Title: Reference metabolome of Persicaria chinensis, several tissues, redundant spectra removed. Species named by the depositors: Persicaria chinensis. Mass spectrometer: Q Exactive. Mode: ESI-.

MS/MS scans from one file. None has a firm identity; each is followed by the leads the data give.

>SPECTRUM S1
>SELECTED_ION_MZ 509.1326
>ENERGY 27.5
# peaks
59.0139   7 = C2H3O2-
107.0139   11
123.0089   10
125.0246   100 = C6H5O3-
151.0040   9
153.0195   14 = C7H5O4-
168.0065   12 = C7H4O5-•
169.0144   70 = C7H5O5-
195.0664   11 = C10H11O4-
211.0250   36 = C9H7O6-
271.0461   73 = C11H11O8-
313.0574   14 = C13H13O9-
331.0670   8 = C13H15O10-
509.1295   87 = C23H25O13- (precursor)
Result: Likely formula C23H26O13 ([M-H]-, ion C23H25O13-).
Possible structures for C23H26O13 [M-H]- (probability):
- COc1cc(C2OC3C(OC2CO)OC(COC(=O)c2cc(O)c(O)c(O)c2)C(O)C3O)ccc1O: 0.12
- other: 0.88

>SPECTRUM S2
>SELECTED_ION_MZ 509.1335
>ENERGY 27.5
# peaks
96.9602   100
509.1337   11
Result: Tentative formulas, best first: C20H29O13S-, score 0.24.

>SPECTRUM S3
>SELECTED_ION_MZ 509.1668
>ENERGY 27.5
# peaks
96.9602   12
109.0296   100 = C6H5O2-
125.0246   8 = C6H5O3-
137.0246   29 = C7H5O3-
Result: Likely formula C24H30O12 ([M-H]-, ion C24H29O12-).

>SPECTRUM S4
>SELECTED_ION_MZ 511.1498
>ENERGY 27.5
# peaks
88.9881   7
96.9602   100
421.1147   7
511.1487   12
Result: Tentative formulas, best first: C20H31O13S-, score 0.88. Assuming C20H31O13S-: fragment formulas: 421.1147 C20H21O10-, 96.9602 HO4S-, 88.9881 C2HO4-.

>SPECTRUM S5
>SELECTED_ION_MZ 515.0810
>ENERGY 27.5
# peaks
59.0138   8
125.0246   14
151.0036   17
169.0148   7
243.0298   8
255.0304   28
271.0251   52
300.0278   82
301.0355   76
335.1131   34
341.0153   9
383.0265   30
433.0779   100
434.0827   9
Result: Small ions: 125.0246 C6H5O3-, 59.0138 C2H3O2-.

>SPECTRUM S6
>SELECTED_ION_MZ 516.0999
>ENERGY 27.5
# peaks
61.9883   7
107.0139   5
123.0091   11
124.0166   17 = C6H4O3-•
125.0247   47 = C6H5O3-
139.0042   5
139.0400   5 = C7H7O3-
151.0044   6
160.0170   12
169.0146   42 = C7H5O5-
175.0401   21 = C10H7O3-
313.0574   8 = C13H13O9-
453.1044   100
454.1066   8
Result: Tentative composition C20H22NO15-.

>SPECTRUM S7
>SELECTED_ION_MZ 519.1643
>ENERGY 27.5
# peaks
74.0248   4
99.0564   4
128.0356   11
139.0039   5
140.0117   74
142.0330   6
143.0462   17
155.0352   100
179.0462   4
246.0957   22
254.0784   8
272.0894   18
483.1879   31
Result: Precursor loses HCl to 483.1879. Small ions: 155.0352 C7H7O4-, 143.0462 C5H7N2O3-, 128.0356 C5H6NO3-.

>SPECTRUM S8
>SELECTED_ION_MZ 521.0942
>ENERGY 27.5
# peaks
125.0246   13 = C6H5O3-
134.0375   25 = C8H6O2-•
169.0145   19 = C7H5O5-
178.0271   16 = C9H6O4-•
193.0507   54 = C10H9O4-
284.9680   17
299.9912   16
312.9630   25
327.9861   50
343.0096   89
477.1406   47
491.0473   27 = C21H15O14- (loss of C2H6)
506.0700   24 = C22H18O14-•
521.0936   100 = C23H21O14- (precursor)
Result: [M-H]- of C23H22O14; a weak lead is COc1c(OC)c2oc(=O)c3cc(OC4OC(CO)C(O)C(O)C4O)c(OC)c4oc(=O)c(c1O)c2c43 or something close to it.

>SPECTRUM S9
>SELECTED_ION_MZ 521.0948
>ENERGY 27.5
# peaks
59.0138   23 = C2H3O2-
71.0139   18 = C3H3O2-
89.0245   19 = C3H5O3-
101.0246   9 = C4H5O3-
119.0351   10 = C4H7O4-
125.0247   8 = C6H5O3-
151.0039   7
214.0272   7
271.0250   41
287.0202   20
316.0226   100 = C15H8O8-•
317.0292   18
341.1402   8
521.0937   58 = C23H21O14- (precursor)
Result: [M-H]- of C23H22O14; a weak lead is Myricetin 3-(6-acetylgalactoside), CC(=O)OCC1OC(Oc2c(-c3cc(O)c(O)c(O)c3)oc3cc(O)cc(O)c3c2=O)C(O)C(O)C1O or something close to it. Likely class: Flavonoids.

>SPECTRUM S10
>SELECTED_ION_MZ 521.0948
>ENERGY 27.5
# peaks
59.0139   25 = C2H3O2-
71.0139   20 = C3H3O2-
89.0246   25 = C3H5O3-
101.0247   10 = C4H5O3-
113.0247   8 = C5H5O3-
119.0353   11 = C4H7O4-
125.0248   8 = C6H5O3-
178.9990   8
270.0168   9
271.0250   39
287.0200   25
316.0227   100 = C15H8O8-•
317.0286   21
521.0936   57 = C23H21O14- (precursor)
Result: [M-H]- of C23H22O14; a weak lead is Myricetin 3-(6-acetylgalactoside), CC(=O)OCC1OC(Oc2c(-c3cc(O)c(O)c(O)c3)oc3cc(O)cc(O)c3c2=O)C(O)C(O)C1O or something close to it. Likely class: Flavonoids.

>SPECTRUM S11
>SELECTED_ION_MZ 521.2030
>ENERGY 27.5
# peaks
59.0139   30 = C2H3O2-
71.0139   21 = C3H3O2-
85.0296   8 = C4H5O2-
89.0246   11 = C3H5O3-
101.0244   14 = C4H5O3-
109.0295   8 = C6H5O2-
113.0247   6 = C5H5O3-
119.0353   6 = C4H7O4-
241.0505   5 = C14H9O4-
313.1082   5 = C18H17O5-
341.1394   5 = C20H21O5-
344.1266   20 = C19H20O6-•
359.1501   56 = C20H23O6-
521.2034   100 = C26H33O11- (precursor)
Result: [M-H]- of C26H34O11; probably Isolariciresinol 9-O-glucoside, COc1cc(C2c3cc(O)c(OC)cc3CC(COC3OC(CO)C(O)C(O)C3O)C2CO)ccc1O or a near isomer. Likely class: Lignan glycosides.
Possible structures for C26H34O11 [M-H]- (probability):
- Isolariciresinol 9-O-glucoside, COc1cc(C2c3cc(O)c(OC)cc3CC(COC3OC(CO)C(O)C(O)C3O)C2CO)ccc1O: 0.09
- Isolariciresinol 9'-O-glucoside, COc1cc(C2c3cc(O)c(OC)cc3CC(CO)C2COC2OC(CO)C(O)C(O)C2O)ccc1O: 0.06
- other: 0.85

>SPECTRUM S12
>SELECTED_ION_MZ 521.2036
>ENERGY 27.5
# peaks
59.0138   88 = C2H3O2-
71.0139   64 = C3H3O2-
89.0246   82 = C3H5O3-
101.0245   32 = C4H5O3-
119.0352   25 = C4H7O4-
125.0247   41 = C6H5O3-
159.0452   30 = C10H7O2-
169.0144   41 = C7H5O5-
211.0250   57 = C9H7O6-
271.0462   100 = C11H11O8-
331.0674   23 = C13H15O10-
341.1395   76 = C20H21O5-
371.1491   25
521.2061   20 = C26H33O11- (precursor)
Result: [M-H]- of C26H34O11; a weak lead is Isolariciresinol 9'-O-glucoside, COc1cc(C2c3cc(O)c(OC)cc3CC(CO)C2COC2OC(CO)C(O)C(O)C2O)ccc1O or something close to it.
Possible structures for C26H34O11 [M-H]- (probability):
- Isolariciresinol 9'-O-glucoside, COc1cc(C2c3cc(O)c(OC)cc3CC(CO)C2COC2OC(CO)C(O)C(O)C2O)ccc1O: 0.16
- COc1cc(C2c3cc(O)ccc3CC(CO)C2COC2OC(CO)C(O)C(O)C2O)cc(OC)c1O: 0.04
- CC1=CC(=O)CC(C)(C)C1C=CC(C)OC1OC(COC(=O)c2cc(O)c(O)c(O)c2)C(O)C(O)C1O: 0.03
- other: 0.77

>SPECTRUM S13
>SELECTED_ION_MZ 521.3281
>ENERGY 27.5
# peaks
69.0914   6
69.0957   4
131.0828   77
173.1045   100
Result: Small ions: 173.1045 C6H13N4O2-, 131.0828 C5H11N2O2-.

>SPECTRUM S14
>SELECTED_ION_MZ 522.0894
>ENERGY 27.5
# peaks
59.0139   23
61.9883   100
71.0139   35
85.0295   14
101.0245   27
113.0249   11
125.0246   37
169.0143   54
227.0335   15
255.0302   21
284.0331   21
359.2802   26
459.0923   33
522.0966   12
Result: Small ions: 125.0246 C6H5O3-, 113.0249 C5H5O3-, 101.0245 C4H5O3-, 85.0295 C4H5O2-, 71.0139 C3H3O2-, 59.0139 C2H3O2-.

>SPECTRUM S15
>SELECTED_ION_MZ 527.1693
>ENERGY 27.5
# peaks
59.0137   17 = C2H3O2-
61.9882   28
71.0137   21 = C3H3O2-
88.9882   25 = C2HO4-
123.0088   28
125.0247   100 = C6H5O3-
169.0144   84 = C7H5O5-
314.0598   12
328.1199   25
359.1508   25 = C20H23O6-
464.1259   27 = C23H25ClO8-•
491.1917   41 = C25H31O10- (loss of HCl)
509.1760   12
527.1714   51 = C25H32ClO10- (precursor)
Result: Tentative composition C25H32ClO10-.
